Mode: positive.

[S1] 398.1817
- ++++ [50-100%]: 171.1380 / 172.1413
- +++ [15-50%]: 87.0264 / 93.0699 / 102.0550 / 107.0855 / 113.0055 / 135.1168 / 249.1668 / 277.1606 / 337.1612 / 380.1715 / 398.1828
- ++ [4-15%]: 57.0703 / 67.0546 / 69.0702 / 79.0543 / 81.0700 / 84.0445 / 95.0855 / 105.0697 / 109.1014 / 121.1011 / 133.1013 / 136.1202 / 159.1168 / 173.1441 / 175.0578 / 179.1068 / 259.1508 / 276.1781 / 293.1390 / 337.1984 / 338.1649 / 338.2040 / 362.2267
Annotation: Mass differences fit H2O to 380.1715. Low-mass fragments fit 159.1168 C12H15+, 135.1168 C10H15+, 121.1011 C9H13+, 109.1014 C8H13+, 107.0855 C8H11+, 105.0697 C8H9+, 102.0550 C4H8NO2+, 95.0855 C7H11+, 93.0699 C7H9+, 84.0445 C4H6NO+, 81.0700 C6H9+, 79.0543 C6H7+, 69.0702 C5H9+, 67.0546 C5H7+, 57.0703 C4H9+. No confident formula. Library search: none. Observed at 308 s.

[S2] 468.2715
- ++++ [50-100%]: 169.1223 [C10H17O2+] / 468.2714 [C26H39NNaO5+ precursor]
- +++ [15-50%]: 89.0597
- ++ [4-15%]: 55.0547 [C4H7+] / 67.0546 [C5H7+] / 69.0701 [C5H9+] / 79.0543 [C6H7+] / 81.0700 [C6H9+] / 84.0808 [C5H10N+] / 93.0698 [C7H9+] / 95.0855 [C7H11+] / 99.0442 [C5H7O2+] / 105.0699 [C8H9+] / 107.0856 [C8H11+] / 109.1011 [C8H13+] / 119.0856 [C9H11+] / 121.1013 [C9H13+] / 133.0859 / 133.1010 / 145.1012 [C11H13+] / 147.1166 [C11H15+] / 159.1172 [C12H15+] / 171.0764 / 173.1315 [C13H17+] / 213.1481 [C12H21O3+] / 379.3000 / 397.3096 / 432.3205
Annotation: Ion formula probably C26H39NNaO5+. This ion alone may not settle the call. Observed at 290 s.

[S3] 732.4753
- ++++ [50-100%]: 89.0598 [C4H9O2+] / 199.1693 [C12H23O2+]
- +++ [15-50%]: 87.0441 [C4H7O2+] / 133.0861
- ++ [4-15%]: 57.0703 [C4H9+] / 59.0496 [C3H7O+] / 71.0858 [C5H11+] / 73.0286 [C3H5O2+] / 73.0652 [C4H9O+] / 81.0700 [C6H9+] / 85.1014 [C6H13+] / 93.0700 [C7H9+] / 95.0857 [C7H11+] / 103.0391 [C4H7O3+] / 113.0597 [C6H9O2+] / 131.0704 [C6H11O3+] / 177.1124 [C8H17O4+] / 200.1725 / 257.1744 [C14H25O4+] / 325.2730 [C20H37O3+] / 326.2765
Annotation: [M+NH4]+ of C34H66O15; best candidate, uncertain: CCCCCCCCCC(=O)OCCOCCOCCOCCOCCOCCOCCOCCOCCOCCOCCOCC(=O)O. Class: Carboxylic acids and derivatives. Observed at 359 s.
Chance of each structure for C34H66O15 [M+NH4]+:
- CCCCCCCCCC(=O)OCCOCCOCCOCCOCCOCCOCCOCCOCCOCCOCCOCC(=O)O, p=0.53
- CCCCCCCCCC(=O)OCCOC(=O)COCCOCCOCCOCCOCCOCCOCCOCCOCCOCCO (in silico), p=0.05
- other, p=0.42

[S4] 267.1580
- ++++ [50-100%]: 179.1066 [C11H15O2+ (C4H8O2 lost)]
- +++ [15-50%]: 107.0855 [C8H11+ (C7H12O4 lost)] / 133.1012 / 135.1168 [C10H15+ (C5H8O4 lost)] / 161.0961 [C11H13O+ (C4H10O3 lost)]
- ++ [4-15%]: 89.0597 / 93.0699 [C7H9+ (C8H14O4 lost)] / 121.0648 [C8H9O+ (C7H14O3 lost)] / 180.1100 / 197.1172 [C11H17O3+ (C4H6O lost)] / 267.1584 [C15H23O4+ precursor]
Annotation: C15H23O4+; most likely C15H22O4 as [M+H]+. No structure assigned. Observed at 309 s.
Chance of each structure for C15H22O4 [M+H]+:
- CC(C)C(=O)OCC1OC(=O)C2C3CCCC3C12C, p=0.06
- CCCC(=O)OC1CC(C)(C)C2=CC(=O)OC2(C)C1 (in silico), p=0.04
- other, p=0.90

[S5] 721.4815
- ++++ [50-100%]: 59.0496 [C3H7O+]
- +++ [15-50%]: 73.0650 [C4H9O+] / 117.0914 [C6H13O2+]
- ++ [4-15%]: 57.0339 [C3H5O+] / 81.0315 [C3H6NaO+] / 89.0598 / 95.0855 [C7H11+] / 131.1069 [C7H15O2+] / 135.1168 [C10H15+] / 175.1329 [C9H19O3+] / 233.1751 [C12H25O4+] / 446.2619 / 448.3454 / 603.2459 / 689.3881 / 721.4867 [C39H70NaO10+ precursor]
Annotation: C39H70NaO10+; most likely C39H70O10 as [M+Na]+. No structure assigned. Observed at 545 s.

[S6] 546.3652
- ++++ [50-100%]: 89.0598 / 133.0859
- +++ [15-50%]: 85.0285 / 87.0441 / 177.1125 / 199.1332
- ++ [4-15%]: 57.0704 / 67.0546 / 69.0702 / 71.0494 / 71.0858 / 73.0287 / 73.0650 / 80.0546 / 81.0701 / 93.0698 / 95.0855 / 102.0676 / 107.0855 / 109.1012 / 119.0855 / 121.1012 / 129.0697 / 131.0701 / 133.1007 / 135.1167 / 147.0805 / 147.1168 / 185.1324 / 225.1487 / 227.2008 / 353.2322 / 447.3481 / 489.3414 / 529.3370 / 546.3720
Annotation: Low-mass fragments fit 147.1168 C11H15+, 135.1167 C10H15+, 129.0697 C10H9+, 121.1012 C9H13+, 119.0855 C9H11+, 109.1012 C8H13+, 107.0855 C8H11+, 95.0855 C7H11+, 93.0698 C7H9+, 89.0598 C4H9O2+, 87.0441 C4H7O2+, 85.0285 C4H5O2+, 81.0701 C6H9+, 73.0650 C4H9O+, 73.0287 C3H5O2+, 71.0858 C5H11+, 71.0494 C4H7O+, 69.0702 C5H9+, 67.0546 C5H7+, 57.0704 C4H9+. Formula candidates: C28H52NO9+ 0.33. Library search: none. Observed at 373 s.

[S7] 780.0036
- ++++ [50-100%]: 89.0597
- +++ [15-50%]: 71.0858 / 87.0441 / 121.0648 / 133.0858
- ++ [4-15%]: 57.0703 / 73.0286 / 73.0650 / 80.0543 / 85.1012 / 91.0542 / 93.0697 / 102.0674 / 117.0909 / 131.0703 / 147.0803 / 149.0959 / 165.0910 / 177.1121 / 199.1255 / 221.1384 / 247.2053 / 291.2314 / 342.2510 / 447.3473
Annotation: Low-mass fragments fit 131.0703 C6H11O3+, 93.0697 C7H9+, 89.0597 C4H9O2+, 87.0441 C4H7O2+, 85.1012 C6H13+, 73.0650 C4H9O+, 73.0286 C3H5O2+, 71.0858 C5H11+, 57.0703 C4H9+. No confident formula. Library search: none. Observed at 394 s.

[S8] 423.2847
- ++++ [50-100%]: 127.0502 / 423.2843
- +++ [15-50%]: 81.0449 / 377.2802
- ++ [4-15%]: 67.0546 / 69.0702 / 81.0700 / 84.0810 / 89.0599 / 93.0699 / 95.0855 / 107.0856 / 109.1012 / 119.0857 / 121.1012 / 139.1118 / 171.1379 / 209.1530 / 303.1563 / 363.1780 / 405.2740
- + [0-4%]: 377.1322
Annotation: Ion formula probably C26H40NaO3+. This ion alone may not settle the call. Observed at 302 s.

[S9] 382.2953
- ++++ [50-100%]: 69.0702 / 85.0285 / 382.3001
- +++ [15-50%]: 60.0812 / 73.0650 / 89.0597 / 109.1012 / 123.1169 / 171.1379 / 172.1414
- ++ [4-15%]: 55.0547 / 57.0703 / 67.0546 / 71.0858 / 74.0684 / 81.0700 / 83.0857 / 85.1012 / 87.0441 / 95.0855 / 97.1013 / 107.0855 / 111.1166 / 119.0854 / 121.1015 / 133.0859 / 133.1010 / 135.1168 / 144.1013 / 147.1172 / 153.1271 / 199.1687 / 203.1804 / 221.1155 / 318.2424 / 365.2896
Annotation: Low-mass fragments fit 147.1172 C11H15+, 123.1169 C9H15+, 121.1015 C9H13+, 119.0854 C9H11+, 111.1166 C8H15+, 109.1012 C8H13+, 107.0855 C8H11+, 97.1013 C7H13+, 95.0855 C7H11+, 89.0597 C4H9O2+, 87.0441 C4H7O2+, 85.1012 C6H13+, 85.0285 C4H5O2+, 83.0857 C6H11+, 81.0700 C6H9+, 73.0650 C4H9O+, 71.0858 C5H11+, 69.0702 C5H9+, 67.0546 C5H7+, 60.0812 C3H10N+, 57.0703 C4H9+, 55.0547 C4H7+. No confident formula. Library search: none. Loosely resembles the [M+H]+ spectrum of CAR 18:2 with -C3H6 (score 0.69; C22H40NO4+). Observed at 349 s.

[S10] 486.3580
- ++++ [50-100%]: 285.2168 / 486.3583 [C30H48NO4+ precursor]
- +++ [15-50%]: 89.0597 / 98.0964 [C6H12N+] / 286.2202
- ++ [4-15%]: 81.0700 [C6H9+] / 84.0809 [C5H10N+] / 85.0286 [C4H5O2+] / 87.0443 [C4H7O2+] / 93.0698 [C7H9+] / 95.0855 [C7H11+] / 100.0760 [C5H10NO+] / 105.0696 [C8H9+] / 107.0854 [C8H11+] / 109.1010 [C8H13+] / 119.0856 [C9H11+] / 121.1013 [C9H13+] / 133.0858 / 133.1009 / 135.1162 [C10H15+] / 145.1010 [C11H13+] / 147.1167 [C11H15+] / 159.1169 [C12H15+] / 168.1744 [C11H22N+] / 180.1750 [C12H22N+] / 187.1477 [C14H19+] / 199.1485 [C15H19+]
- + [0-4%]: 55.0547 [C4H7+] / 67.0546 [C5H7+] / 69.0702 [C5H9+] / 72.0809 [C4H10N+] / 99.0804 [C6H11O+] / 143.1066 [C8H15O2+] / 173.1324 [C13H17+] / 185.1323 [C14H17+] / 463.2391
Annotation: Ion formula probably C30H48NO4+. Possibly formed in the source. Observed at 288 s.

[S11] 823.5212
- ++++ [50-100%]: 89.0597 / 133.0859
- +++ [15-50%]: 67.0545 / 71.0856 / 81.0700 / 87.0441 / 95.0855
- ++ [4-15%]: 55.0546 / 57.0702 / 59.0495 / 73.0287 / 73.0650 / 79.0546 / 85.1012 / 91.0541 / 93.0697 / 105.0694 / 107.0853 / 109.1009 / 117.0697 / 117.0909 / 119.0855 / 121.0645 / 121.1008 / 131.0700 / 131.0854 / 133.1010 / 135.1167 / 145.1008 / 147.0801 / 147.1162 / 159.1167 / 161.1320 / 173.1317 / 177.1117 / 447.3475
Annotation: Low-mass fragments fit 161.1320 C12H17+, 159.1167 C12H15+, 147.1162 C11H15+, 145.1008 C11H13+, 135.1167 C10H15+, 131.0854 C10H11+, 121.1008 C9H13+, 119.0855 C9H11+, 117.0697 C9H9+, 109.1009 C8H13+, 107.0853 C8H11+, 105.0694 C8H9+, 95.0855 C7H11+, 93.0697 C7H9+, 91.0541 C7H7+, 89.0597 C4H9O2+, 87.0441 C4H7O2+, 85.1012 C6H13+, 81.0700 C6H9+, 79.0546 C6H7+, 73.0650 C4H9O+, 73.0287 C3H5O2+, 71.0856 C5H11+, 67.0545 C5H7+, 59.0495 C3H7O+, 57.0702 C4H9+, 55.0546 C4H7+. No confident formula. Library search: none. Observed at 473 s.

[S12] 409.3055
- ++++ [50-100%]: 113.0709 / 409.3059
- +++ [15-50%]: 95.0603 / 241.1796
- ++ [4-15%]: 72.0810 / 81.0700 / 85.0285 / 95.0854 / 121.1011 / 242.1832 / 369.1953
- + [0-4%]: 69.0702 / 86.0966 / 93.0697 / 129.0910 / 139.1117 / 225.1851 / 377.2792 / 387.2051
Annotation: Low-mass fragments fit 121.1011 C9H13+, 113.0709 C5H9N2O+, 95.0854 C7H11+, 95.0603 C5H7N2+, 85.0285 C4H5O2+, 81.0700 C6H9+, 72.0810 C4H10N+. Formula candidates: C23H41N2O4+ 0.46. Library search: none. Observed at 300 s.

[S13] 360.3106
- ++++ [50-100%]: 97.1011 [C7H13+] / 143.1430 [C9H19O+]
- +++ [15-50%]: 55.0547 [C4H7+] / 279.2312 [C18H31O2+ (C2H11NO2 lost)]
- ++ [4-15%]: 69.0701 [C5H9+] / 81.0700 [C6H9+] / 95.0855 [C7H11+] / 121.1011 [C9H13+] / 139.1116 [C9H15O+] / 203.1276 [C10H19O4+ (C10H23N lost)] / 297.2417 [C18H33O3+ (C2H9NO lost)]
Annotation: Ion formula probably C20H42NO4+. Observed at 413 s.

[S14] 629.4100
- ++++ [50-100%]: 171.1380 [C10H19O2+]
- +++ [15-50%]: 89.0597 [C4H9O2+] / 629.4025
- ++ [4-15%]: 57.0703 [C4H9+] / 133.0859 / 172.1413
Annotation: [M+H]+ of C30H60O13; best candidate, uncertain: CCCCCCCC(=O)OCCOCCOCCOCCOCCOCCOCCOCCOCCOCCOCCO. Class: Fatty Acyls. Observed at 316 s.
Chance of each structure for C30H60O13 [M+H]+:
- CCCCCCCC(=O)OCCOCCOCCOCCOCCOCCOCCOCCOCCOCCOCCO, p=0.67
- CCCCC(CC)C(=O)OCCOCCOCCOCCOCCOCCOCCOCCOCCOCCOCCO, p=0.07
- other, p=0.26

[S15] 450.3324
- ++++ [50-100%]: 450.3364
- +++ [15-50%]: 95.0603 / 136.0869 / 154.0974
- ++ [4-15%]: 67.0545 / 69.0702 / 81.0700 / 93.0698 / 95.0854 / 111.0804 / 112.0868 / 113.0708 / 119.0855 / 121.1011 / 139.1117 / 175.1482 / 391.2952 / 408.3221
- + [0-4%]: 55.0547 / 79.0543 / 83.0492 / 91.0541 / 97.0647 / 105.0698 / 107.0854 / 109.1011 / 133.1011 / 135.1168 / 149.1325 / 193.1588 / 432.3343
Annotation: Formula candidates: C25H44N3O4+ 0.60. Top candidate: [M+H]+ of C25H43N3O4. Under C25H44N3O4+: assigned ions: 408.3221 C23H42N3O3+, 391.2952 C23H39N2O3+, 193.1588 C13H21O+, 175.1482 C13H19+, 154.0974 C7H12N3O+, 149.1325 C11H17+, 139.1117 C9H15O+, 136.0869 C7H10N3+, 135.1168 C10H15+, 121.1011 C9H13+, 119.0855 C9H11+, 113.0708 C5H9N2O+, 112.0868 C5H10N3+, 111.0804 C7H11O+, 109.1011 C8H13+, 107.0854 C8H11+, 105.0698 C8H9+, 95.0854 C7H11+, 95.0603 C5H7N2+, 93.0698 C7H9+, 91.0541 C7H7+, 83.0492 C5H7O+, 81.0700 C6H9+, 79.0543 C6H7+, 69.0702 C5H9+, 67.0545 C5H7+, 55.0547 C4H7+. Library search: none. Observed at 294 s.

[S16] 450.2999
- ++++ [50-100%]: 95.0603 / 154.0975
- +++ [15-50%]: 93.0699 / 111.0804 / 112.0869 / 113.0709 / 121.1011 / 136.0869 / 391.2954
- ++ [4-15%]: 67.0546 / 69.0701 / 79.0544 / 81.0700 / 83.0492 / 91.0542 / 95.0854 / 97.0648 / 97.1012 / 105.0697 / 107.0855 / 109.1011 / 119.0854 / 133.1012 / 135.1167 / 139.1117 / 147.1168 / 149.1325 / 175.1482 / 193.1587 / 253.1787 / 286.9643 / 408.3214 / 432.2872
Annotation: Low-mass fragments fit 149.1325 C11H17+, 147.1168 C11H15+, 135.1167 C10H15+, 121.1011 C9H13+, 119.0854 C9H11+, 113.0709 C5H9N2O+, 109.1011 C8H13+, 107.0855 C8H11+, 105.0697 C8H9+, 95.0854 C7H11+, 95.0603 C5H7N2+, 93.0699 C7H9+, 91.0542 C7H7+, 83.0492 C5H7O+, 81.0700 C6H9+, 79.0544 C6H7+, 69.0701 C5H9+, 67.0546 C5H7+. No confident formula. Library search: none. Observed at 294 s.

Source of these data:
Sample origin: Homo sapiens
Instrument: Q Exactive
Study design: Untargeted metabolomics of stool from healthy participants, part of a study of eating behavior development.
Extract: ethanol-water (9:1)
Material: stool
Clinical group: healthy
Method: C18 RP-UHPLC, Q Exactive, positive mode
Title: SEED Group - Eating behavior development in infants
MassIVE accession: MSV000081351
